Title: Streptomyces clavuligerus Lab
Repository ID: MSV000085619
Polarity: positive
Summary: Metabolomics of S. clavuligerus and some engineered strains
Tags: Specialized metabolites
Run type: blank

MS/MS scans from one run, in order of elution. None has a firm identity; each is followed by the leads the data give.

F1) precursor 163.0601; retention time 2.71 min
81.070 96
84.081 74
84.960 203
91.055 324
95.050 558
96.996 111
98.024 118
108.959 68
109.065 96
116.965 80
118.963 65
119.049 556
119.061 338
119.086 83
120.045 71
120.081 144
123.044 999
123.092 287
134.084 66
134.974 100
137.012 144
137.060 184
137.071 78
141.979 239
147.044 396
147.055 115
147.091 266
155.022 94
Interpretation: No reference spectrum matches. No confident formula. Small ions: 119.061 C7H7N2+, 109.065 C7H9O+, 98.024 C4H4NO2+, 95.050 C6H7O+, 91.055 C7H7+, 84.081 C5H10N+. Often a marker: 91.055 (benzyl or tropylium); isomers are possible.

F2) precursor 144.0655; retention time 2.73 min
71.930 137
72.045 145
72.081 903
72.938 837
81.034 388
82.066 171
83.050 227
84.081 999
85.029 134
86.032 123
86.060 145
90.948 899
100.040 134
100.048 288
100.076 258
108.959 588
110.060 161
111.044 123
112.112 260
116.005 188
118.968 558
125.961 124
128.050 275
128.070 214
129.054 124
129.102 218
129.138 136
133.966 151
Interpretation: The ion is C6H10NO3+. Some main peaks are unassigned, so the spectrum may be mixed.

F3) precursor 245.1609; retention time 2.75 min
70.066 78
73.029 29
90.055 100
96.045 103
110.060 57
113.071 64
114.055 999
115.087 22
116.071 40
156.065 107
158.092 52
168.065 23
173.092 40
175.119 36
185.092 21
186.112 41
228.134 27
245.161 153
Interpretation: Ion formula probably C10H21N4O3+. This spectrum alone may not be enough to confirm it.
Peak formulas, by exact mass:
- 245.161 = precursor
- 186.112 = C9H16NO3+ loss of CH5N3
- 173.092 = C7H13N2O3+ loss of C3H8N2
- 158.092 = C6H12N3O2+ loss of C4H9NO
- 156.065 = C7H10NO3+ loss of C3H11N3
- 116.071 = C5H10NO2+ loss of C5H11N3O
- 114.055 = C5H8NO2+ loss of C5H13N3O
- 113.071 = C5H9N2O+ loss of C5H12N2O2
- 110.060 = C6H8NO+ loss of C4H13N3O2
- 96.045 = C5H6NO+ loss of C5H15N3O2
- 90.055 = C3H8NO2+ loss of C7H13N3O
- 70.066 = C4H8N+ loss of C6H13N3O3
Structure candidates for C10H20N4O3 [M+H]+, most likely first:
- C4:0 N-Acyl Arginine, CCCC(=O)NC(CCCNC(=N)N)C(=O)O (in silico) 0.10
- none of these 0.90

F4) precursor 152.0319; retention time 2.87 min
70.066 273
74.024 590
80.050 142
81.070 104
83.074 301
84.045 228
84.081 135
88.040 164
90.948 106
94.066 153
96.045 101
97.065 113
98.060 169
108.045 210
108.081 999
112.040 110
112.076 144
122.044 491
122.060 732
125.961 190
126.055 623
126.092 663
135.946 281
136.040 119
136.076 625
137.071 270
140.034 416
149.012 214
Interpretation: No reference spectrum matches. No confident formula. Small ions: 112.040 C5H6NO2+, 96.045 C5H6NO+, 88.040 C3H6NO2+, 84.045 C4H6NO+, 80.050 C5H6N+, 74.024 C2H4NO2+. Often a marker: 84.045 (glutamate or glutamine fragment); isomers are possible.

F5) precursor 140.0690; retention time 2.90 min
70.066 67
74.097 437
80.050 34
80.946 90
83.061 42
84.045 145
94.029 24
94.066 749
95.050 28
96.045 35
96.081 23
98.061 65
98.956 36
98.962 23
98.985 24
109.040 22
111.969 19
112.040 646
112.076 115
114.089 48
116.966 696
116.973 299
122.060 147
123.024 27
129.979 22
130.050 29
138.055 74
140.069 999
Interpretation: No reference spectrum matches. No confident formula. Small ions: 122.060 C7H8NO+, 112.040 C5H6NO2+, 98.061 C5H8NO+, 84.045 C4H6NO+, 83.061 C4H7N2+, 70.066 C4H8N+. Often a marker: 84.045 (glutamate or glutamine fragment); isomers are possible.

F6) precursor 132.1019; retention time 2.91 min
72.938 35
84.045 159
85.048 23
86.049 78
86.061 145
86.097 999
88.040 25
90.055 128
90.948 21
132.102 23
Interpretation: Tentatively Leucine, CC(C)CC(N)C(=O)O or a related isomer (C6H13NO2, [M+H]+).
Peak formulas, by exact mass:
- 132.102 = precursor
- 90.055 = C3H8NO2+ loss of C3H6
- 86.097 = C5H12N+ loss of CH2O2
- 86.061 = C4H8NO+ loss of C2H6O
- 84.045 = C4H6NO+ loss of C2H8O
Structure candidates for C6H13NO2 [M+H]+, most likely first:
- Leucine, CC(C)CC(N)C(=O)O 0.53
- Isoleucine, CCC(C)C(N)C(=O)O 0.06
- none of these 0.41

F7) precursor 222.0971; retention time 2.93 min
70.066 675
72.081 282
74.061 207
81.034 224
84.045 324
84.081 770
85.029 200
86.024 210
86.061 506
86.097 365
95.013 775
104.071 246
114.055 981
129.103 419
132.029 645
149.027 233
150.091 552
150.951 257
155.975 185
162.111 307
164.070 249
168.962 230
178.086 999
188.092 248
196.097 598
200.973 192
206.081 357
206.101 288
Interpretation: Likely formula C8H15NO6 ([M+H]+, ion C8H16NO6+).
Peak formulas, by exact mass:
- 132.029 = C4H6NO4+ loss of C4H10O2
- 114.055 = C5H8NO2+ loss of C3H8O4
- 104.071 = C4H10NO2+ loss of C4H6O4
- 95.013 = C5H3O2+ loss of C3H13NO4
- 86.097 = C5H12N+ loss of C3H4O6
- 86.061 = C4H8NO+ loss of C4H8O5
- 86.024 = C3H4NO2+ loss of C5H12O4
- 85.029 = C4H5O2+ loss of C4H11NO4
- 84.081 = C5H10N+ loss of C3H6O6
- 84.045 = C4H6NO+ loss of C4H10O5
- 81.034 = C5H5O+ loss of C3H11NO5
- 74.061 = C3H8NO+ loss of C5H8O5
- 72.081 = C4H10N+ loss of C4H6O6
- 70.066 = C4H8N+ loss of C4H8O6

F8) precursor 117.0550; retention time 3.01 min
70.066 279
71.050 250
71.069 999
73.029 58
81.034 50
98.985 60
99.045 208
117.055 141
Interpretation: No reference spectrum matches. No confident formula. Precursor loses H2O to 99.045, CH2O2 to 71.050. Small ions: 99.045 C5H7O2+, 73.029 C3H5O2+, 71.050 C4H7O+.

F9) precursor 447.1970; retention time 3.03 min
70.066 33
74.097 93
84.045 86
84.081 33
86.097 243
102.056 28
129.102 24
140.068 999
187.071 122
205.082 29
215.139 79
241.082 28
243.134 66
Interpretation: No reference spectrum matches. No confident formula. Small ions: 86.097 C5H12N+, 84.045 C4H6NO+, 74.097 C4H12N+. Often a marker: 86.097 (leucine or isoleucine immonium); isomers are possible.

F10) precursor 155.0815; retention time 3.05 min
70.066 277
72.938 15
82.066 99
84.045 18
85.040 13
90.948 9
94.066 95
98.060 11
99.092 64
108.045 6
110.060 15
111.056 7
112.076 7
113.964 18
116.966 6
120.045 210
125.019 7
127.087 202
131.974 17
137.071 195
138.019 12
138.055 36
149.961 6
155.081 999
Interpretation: [M+H]+ of C7H10N2O2; probably Cyclo-prolylglycine, O=C1NCC(=O)N2CCCC12 or a near isomer.
Peak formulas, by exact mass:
- 155.081 = precursor
- 138.055 = C7H8NO2+ loss of NH3
- 137.071 = C7H9N2O+ loss of H2O
- 127.087 = C6H11N2O+ loss of CO
- 120.045 = C7H6NO+ loss of H2O + NH3
- 110.060 = C6H8NO+ loss of CH3NO
- 99.092 = C5H11N2+ loss of C2O2
- 94.066 = C6H8N+ loss of CH3NO2
- 85.040 = C3H5N2O+ loss of C4H6O
- 84.045 = C4H6NO+ loss of C3H5NO
- 82.066 = C5H8N+ loss of C2H3NO2
- 70.066 = C4H8N+ loss of C3H3NO2
Structure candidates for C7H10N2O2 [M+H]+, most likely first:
- Cyclo-prolylglycine, O=C1NCC(=O)N2CCCC12 0.75
- none of these 0.25

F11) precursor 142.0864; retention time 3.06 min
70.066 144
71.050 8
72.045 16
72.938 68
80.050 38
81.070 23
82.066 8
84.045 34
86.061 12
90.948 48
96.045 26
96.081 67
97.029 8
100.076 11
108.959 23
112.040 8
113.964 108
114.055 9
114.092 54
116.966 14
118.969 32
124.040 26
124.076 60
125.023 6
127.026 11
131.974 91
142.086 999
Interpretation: Ion formula probably C7H12NO2+.
Peak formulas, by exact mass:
- 142.086 = precursor
- 124.076 = C7H10NO+ loss of H2O
- 114.092 = C6H12NO+ loss of CO
- 114.055 = C5H8NO2+ loss of C2H4
- 112.040 = C5H6NO2+ loss of C2H6
- 100.076 = C5H10NO+ loss of C2H2O
- 97.029 = C5H5O2+ loss of C2H7N
- 96.081 = C6H10N+ loss of CH2O2
- 96.045 = C5H6NO+ loss of C2H6O
- 86.061 = C4H8NO+ loss of C3H4O
- 84.045 = C4H6NO+ loss of C3H6O
- 82.066 = C5H8N+ loss of C2H4O2
- 81.070 = C6H9+ loss of CH3NO2
- 80.050 = C5H6N+ loss of C2H6O2
- 72.045 = C3H6NO+ loss of C4H6O
- 71.050 = C4H7O+ loss of C3H5NO
- 70.066 = C4H8N+ loss of C3H4O2

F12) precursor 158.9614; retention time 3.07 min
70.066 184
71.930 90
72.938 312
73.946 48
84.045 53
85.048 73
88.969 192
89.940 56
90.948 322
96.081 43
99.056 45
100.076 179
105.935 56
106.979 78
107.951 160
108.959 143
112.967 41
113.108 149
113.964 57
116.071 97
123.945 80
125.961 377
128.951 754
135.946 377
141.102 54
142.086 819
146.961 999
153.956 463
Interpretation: Likely inorganic or metal-containing ion.

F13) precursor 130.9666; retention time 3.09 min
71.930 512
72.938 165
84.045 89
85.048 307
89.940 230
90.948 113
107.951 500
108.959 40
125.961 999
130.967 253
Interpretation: Likely inorganic or metal-containing ion.

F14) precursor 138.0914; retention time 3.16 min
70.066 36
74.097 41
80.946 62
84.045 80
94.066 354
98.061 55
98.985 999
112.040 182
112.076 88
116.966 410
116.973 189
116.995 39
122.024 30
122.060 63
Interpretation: The ion is C8H12NO+. Some main peaks are unassigned, so the spectrum may be mixed.

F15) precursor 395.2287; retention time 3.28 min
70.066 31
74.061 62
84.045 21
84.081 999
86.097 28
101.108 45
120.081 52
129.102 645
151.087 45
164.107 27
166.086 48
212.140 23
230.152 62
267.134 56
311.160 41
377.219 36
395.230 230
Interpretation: Tentatively Lys-Thr-Phe, CC(O)C(NC(=O)C(N)CCCCN)C(=O)NC(Cc1ccccc1)C(=O)O or a related isomer (C19H30N4O5, [M+H]+).
Peak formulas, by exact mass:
- 395.230 = precursor
- 311.160 = C15H23N2O5+ loss of C4H8N2
- 267.134 = C13H19N2O4+ loss of C6H12N2O
- 166.086 = C9H12NO2+
- 151.087 = C8H11N2O+
- 129.102 = C6H13N2O+
- 120.081 = C8H10N+
- 101.108 = C5H13N2+
- 84.081 = C5H10N+
- 74.061 = C3H8NO+
Structure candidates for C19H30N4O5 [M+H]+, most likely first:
- Lys-Thr-Phe, CC(O)C(NC(=O)C(N)CCCCN)C(=O)NC(Cc1ccccc1)C(=O)O 0.53
- none of these 0.47

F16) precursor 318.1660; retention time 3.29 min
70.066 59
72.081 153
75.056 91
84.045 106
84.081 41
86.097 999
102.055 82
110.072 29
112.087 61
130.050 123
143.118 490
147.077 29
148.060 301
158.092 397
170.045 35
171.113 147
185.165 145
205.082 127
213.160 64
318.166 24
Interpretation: Tentatively Leu-Gly-Glu, CC(C)CC(N)C(=O)NCC(=O)NC(CCC(=O)O)C(=O)O or a related isomer (C13H23N3O6, [M+H]+). Class: Polypeptides.
Peak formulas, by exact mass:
- 318.166 = precursor
- 213.160 = C11H21N2O2+ loss of C2H3NO4
- 205.082 = C7H13N2O5+ loss of C6H11NO
- 185.165 = C10H21N2O+ loss of C3H3NO5
- 171.113 = C8H15N2O2+ loss of C5H9NO4
- 158.092 = C6H12N3O2+ loss of C7H12O4
- 148.060 = C5H10NO4+ loss of C8H14N2O2
- 143.118 = C7H15N2O+ loss of C6H9NO5
- 130.050 = C5H8NO3+ loss of C8H16N2O3
- 112.087 = C5H10N3+
- 102.055 = C4H8NO2+
- 86.097 = C5H12N+
- 84.081 = C5H10N+
- 84.045 = C4H6NO+
- 75.056 = C2H7N2O+
- 72.081 = C4H10N+
- 70.066 = C4H8N+

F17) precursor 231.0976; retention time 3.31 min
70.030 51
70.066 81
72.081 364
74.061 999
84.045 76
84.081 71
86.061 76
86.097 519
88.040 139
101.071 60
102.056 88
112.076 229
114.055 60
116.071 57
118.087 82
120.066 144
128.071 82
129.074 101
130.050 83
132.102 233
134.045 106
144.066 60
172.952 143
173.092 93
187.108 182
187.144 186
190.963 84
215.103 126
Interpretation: Likely formula C9H14N2O5 ([M+H]+, ion C9H15N2O5+).
Peak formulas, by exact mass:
- 187.108 = C8H15N2O3+ loss of CO2
- 173.092 = C7H13N2O3+ loss of C2H2O2
- 144.066 = C6H10NO3+ loss of C3H5NO2
- 134.045 = C4H8NO4+ loss of C5H7NO
- 132.102 = C6H14NO2+ loss of C3HNO3
- 130.050 = C5H8NO3+ loss of C4H7NO2
- 128.071 = C6H10NO2+ loss of C3H5NO3
- 120.066 = C4H10NO3+ loss of C5H5NO2
- 118.087 = C5H12NO2+ loss of C4H3NO3
- 116.071 = C5H10NO2+ loss of C4H5NO3
- 114.055 = C5H8NO2+ loss of C4H7NO3
- 112.076 = C6H10NO+ loss of C3H5NO4
- 102.056 = C4H8NO2+ loss of C5H7NO3
- 101.071 = C4H9N2O+ loss of C5H6O4
- 88.040 = C3H6NO2+ loss of C6H9NO3
- 86.097 = C5H12N+ loss of C4H3NO5
- 86.061 = C4H8NO+ loss of C5H7NO4
- 84.081 = C5H10N+ loss of C4H5NO5
- 84.045 = C4H6NO+ loss of C5H9NO4
- 74.061 = C3H8NO+ loss of C6H7NO4
- 72.081 = C4H10N+ loss of C5H5NO5
- 70.066 = C4H8N+ loss of C5H7NO5
- 70.030 = C3H4NO+ loss of C6H11NO4
Structure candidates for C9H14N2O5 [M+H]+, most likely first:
- H-Pro-Asp-OH, O=C(O)CC(NC(=O)C1CCCN1)C(=O)O 0.33
- none of these 0.67

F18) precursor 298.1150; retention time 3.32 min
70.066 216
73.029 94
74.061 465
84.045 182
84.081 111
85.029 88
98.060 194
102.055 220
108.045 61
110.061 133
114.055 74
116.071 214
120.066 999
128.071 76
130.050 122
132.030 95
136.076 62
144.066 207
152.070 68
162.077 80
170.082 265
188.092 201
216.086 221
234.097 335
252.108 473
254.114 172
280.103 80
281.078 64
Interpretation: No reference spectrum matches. No confident formula. Small ions: 170.082 C8H12NO3+, 162.077 C6H12NO4+, 144.066 C6H10NO3+, 136.076 C8H10NO+, 130.050 C5H8NO3+, 128.071 C6H10NO2+, 120.066 C4H10NO3+, 116.071 C5H10NO2+, 114.055 C5H8NO2+, 110.061 C6H8NO+, 108.045 C6H6NO+, 102.055 C4H8NO2+, 98.060 C5H8NO+, 85.029 C4H5O2+, 84.081 C5H10N+, 74.061 C3H8NO+, 70.066 C4H8N+. Often a marker: 70.066 (proline immonium); isomers are possible.

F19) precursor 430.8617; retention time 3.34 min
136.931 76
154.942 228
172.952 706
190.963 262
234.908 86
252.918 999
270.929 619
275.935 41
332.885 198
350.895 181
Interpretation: Likely inorganic or metal-containing ion.
